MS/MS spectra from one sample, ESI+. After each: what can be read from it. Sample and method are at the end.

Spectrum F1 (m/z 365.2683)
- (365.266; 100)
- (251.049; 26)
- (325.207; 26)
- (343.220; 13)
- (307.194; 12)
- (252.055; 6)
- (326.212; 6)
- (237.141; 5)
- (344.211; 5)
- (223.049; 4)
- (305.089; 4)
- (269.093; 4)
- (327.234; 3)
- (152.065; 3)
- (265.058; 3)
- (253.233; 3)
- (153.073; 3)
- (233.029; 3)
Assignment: Ion formula probably C20H38NaO4+. This ion alone may not settle the call. Retention time: 5.1 min.

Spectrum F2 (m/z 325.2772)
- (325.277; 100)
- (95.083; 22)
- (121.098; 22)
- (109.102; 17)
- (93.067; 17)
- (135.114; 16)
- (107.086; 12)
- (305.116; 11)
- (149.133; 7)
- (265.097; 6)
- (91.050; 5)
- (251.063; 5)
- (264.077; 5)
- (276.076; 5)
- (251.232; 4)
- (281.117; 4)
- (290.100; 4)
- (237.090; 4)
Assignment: Ion formula probably C20H37O3+. A better scan would help confirm this. Retention time: 5.0 min.

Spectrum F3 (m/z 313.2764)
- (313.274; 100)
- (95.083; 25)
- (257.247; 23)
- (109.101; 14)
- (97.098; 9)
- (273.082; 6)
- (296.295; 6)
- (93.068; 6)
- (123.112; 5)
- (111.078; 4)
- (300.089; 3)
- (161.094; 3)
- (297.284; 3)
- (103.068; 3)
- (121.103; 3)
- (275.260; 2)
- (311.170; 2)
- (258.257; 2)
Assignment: Ion formula probably C19H37O3+. A better scan would help confirm this. Retention time: 5.2 min.

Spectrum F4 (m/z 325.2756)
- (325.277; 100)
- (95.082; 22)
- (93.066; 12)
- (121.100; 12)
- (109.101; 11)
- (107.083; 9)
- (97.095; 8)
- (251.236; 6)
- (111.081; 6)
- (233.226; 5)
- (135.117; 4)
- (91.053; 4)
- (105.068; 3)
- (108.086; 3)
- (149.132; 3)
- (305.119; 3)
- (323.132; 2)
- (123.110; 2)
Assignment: Ion formula probably C20H37O3+. Retention time: 5.1 min.

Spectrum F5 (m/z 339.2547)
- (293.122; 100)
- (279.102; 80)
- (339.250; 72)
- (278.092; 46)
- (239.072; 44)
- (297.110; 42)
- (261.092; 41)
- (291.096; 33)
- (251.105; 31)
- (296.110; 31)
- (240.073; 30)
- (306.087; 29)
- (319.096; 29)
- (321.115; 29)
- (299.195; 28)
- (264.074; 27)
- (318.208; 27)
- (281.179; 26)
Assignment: Ion formula C18H36NaO4+; adduct and structure open. This ion alone may not settle the call. Much of the strong signal is not assigned to this ion. Retention time: 5.0 min.

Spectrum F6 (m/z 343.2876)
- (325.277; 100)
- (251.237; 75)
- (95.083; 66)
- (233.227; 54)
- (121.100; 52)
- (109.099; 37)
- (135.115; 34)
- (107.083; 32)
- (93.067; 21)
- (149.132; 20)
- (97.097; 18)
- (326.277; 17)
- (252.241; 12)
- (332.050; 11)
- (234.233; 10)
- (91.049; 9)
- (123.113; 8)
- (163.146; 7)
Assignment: Ion C20H39O4+, likely [M+H]+ of C20H38O4; structure open. Class: Glycerolipids. Retention time: 5.1 min.
Peak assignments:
  m/z 325.277 C20H37O3+ (loss of H2O)
  m/z 251.237 C17H31O+ (loss of C3H8O3)
  m/z 233.227 C17H29+
  m/z 149.132 C11H17+
  m/z 121.100 C9H13+
  m/z 109.099 C8H13+

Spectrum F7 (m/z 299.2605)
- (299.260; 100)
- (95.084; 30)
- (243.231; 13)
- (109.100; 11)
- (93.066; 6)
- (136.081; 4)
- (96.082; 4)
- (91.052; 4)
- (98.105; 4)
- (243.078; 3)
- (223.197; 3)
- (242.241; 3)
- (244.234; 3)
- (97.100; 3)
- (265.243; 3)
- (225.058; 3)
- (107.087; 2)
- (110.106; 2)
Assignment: Ion C18H35O3+, likely [M+H]+ of C18H34O3; structure open. Retention time: 4.9 min.
Peak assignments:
  m/z 299.260 C18H35O3+ (precursor)
  m/z 243.231 C15H31O2+ (loss of C3H4O)
  m/z 109.100 C8H13+
  m/z 107.087 C8H11+
  m/z 97.100 C7H13+
  m/z 95.084 C7H11+

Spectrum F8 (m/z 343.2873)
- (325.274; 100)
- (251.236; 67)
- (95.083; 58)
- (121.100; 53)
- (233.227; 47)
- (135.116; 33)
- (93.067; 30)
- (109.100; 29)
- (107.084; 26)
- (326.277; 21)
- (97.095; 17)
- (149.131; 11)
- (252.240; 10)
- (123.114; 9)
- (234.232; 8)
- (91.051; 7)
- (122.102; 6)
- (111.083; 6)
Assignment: Ion C20H39O4+, likely [M+H]+ of C20H38O4; structure open. Class: Glycerolipids. Retention time: 5.1 min.
Peak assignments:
  m/z 325.274 C20H37O3+ (loss of H2O)
  m/z 251.236 C17H31O+ (loss of C3H8O3)
  m/z 233.227 C17H29+
  m/z 149.131 C11H17+
  m/z 135.116 C10H15+
  m/z 121.100 C9H13+
  m/z 109.100 C8H13+
  m/z 107.084 C8H11+

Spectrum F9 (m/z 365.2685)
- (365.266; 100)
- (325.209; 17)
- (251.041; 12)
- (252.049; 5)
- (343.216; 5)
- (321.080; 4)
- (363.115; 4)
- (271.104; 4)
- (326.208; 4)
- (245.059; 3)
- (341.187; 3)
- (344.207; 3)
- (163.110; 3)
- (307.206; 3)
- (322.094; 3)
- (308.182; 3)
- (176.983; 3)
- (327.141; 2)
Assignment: Ion formula probably C20H38NaO4+. This ion alone may not settle the call. Retention time: 5.1 min.

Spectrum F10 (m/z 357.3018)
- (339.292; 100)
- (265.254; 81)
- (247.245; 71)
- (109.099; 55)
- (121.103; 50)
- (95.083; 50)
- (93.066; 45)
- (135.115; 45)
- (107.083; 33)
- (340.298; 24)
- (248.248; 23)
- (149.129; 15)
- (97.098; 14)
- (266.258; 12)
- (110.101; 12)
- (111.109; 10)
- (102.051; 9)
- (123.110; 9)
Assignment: Ion C21H41O4+, likely [M+H]+ of C21H40O4; structure open. Retention time: 5.4 min.

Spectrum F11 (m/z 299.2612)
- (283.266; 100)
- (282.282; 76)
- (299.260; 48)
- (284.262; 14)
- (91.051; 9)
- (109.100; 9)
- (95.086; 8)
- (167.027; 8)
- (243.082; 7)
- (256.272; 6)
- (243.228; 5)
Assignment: Ion formula probably C18H35O3+. A better scan would help confirm this. Retention time: 5.0 min.

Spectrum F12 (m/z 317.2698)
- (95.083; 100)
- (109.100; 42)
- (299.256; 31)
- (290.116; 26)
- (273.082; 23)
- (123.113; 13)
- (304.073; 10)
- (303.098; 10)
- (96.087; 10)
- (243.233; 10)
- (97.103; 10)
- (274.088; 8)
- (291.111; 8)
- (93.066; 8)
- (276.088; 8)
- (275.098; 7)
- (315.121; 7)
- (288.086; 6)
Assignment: Ion formula C18H37O4+; adduct and structure open. Much of the strong signal is not assigned to this ion. Retention time: 4.9 min.

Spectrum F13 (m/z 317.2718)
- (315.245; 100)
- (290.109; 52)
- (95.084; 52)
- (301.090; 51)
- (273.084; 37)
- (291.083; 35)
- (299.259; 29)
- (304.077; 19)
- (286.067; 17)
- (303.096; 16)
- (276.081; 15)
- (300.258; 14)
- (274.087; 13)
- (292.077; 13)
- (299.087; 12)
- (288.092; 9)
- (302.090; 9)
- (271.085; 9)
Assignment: Ion formula C18H37O4+; adduct and structure open. A better scan would help confirm this. Much of the strong signal is not assigned to this ion. Retention time: 5.0 min.

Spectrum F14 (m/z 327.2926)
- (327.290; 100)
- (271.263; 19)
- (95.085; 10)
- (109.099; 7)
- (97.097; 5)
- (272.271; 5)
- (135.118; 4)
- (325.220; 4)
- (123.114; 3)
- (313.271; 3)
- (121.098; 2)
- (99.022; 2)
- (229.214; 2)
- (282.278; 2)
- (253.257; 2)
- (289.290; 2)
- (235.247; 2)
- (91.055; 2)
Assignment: Tentative formulas, best first: C20H39O3+ (61% of fragment height). Retention time: 5.4 min.

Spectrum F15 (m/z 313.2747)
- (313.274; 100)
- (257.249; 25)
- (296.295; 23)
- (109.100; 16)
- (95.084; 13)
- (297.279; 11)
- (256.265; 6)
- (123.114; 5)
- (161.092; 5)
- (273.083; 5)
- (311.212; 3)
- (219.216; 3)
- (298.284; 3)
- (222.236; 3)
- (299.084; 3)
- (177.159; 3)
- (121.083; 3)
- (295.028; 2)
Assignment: Ion formula probably C19H37O3+. A better scan would help confirm this. Retention time: 5.2 min.

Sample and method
Source: Streptomyces sp. QL37
Instrument: microTOF LC
Study design: Extracts of Streptomyces sp. QL37 wild type, lug gene mutants and strains with lug genes expressed from an ermE promoter were grown on MM and R5 media and analysed alongside media controls and a lugdunomycin standard. The design tests the role of lug genes in lugdunomycin production.
Preparation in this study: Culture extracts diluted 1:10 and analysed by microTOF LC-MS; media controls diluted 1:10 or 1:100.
Medium: R5 medium
Genotype: overexpression of lugOIII under ermE promoter
Data set: Streptomyces species QL37 standards
